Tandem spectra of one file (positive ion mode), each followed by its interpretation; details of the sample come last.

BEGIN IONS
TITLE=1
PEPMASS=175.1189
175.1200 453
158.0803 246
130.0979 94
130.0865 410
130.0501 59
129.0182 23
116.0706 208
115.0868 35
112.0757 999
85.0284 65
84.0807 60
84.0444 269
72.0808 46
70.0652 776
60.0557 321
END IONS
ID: Ion formula C6H15N4O2+; adduct and structure open.

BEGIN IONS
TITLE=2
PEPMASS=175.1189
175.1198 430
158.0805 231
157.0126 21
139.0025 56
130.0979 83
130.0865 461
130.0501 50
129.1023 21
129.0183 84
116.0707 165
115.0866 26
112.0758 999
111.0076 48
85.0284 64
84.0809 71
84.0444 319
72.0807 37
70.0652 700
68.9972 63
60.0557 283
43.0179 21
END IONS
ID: Ion formula C6H15N4O2+; adduct and structure open.

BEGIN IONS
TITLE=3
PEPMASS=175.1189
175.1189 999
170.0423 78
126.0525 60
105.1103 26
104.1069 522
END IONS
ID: [M+H]+ of C6H14N4O2; a weak lead is Arginine, NC(N)=NCCCC(N)C(=O)O or something close to it.
Candidates for C6H14N4O2 [M+H]+, with the chance of each: Arginine, NC(N)=NCCCC(N)C(=O)O (0.48); other (0.52)
Peak assignments: 104.1069 C5H14NO+; 175.1189 C6H15N4O2+ (precursor)
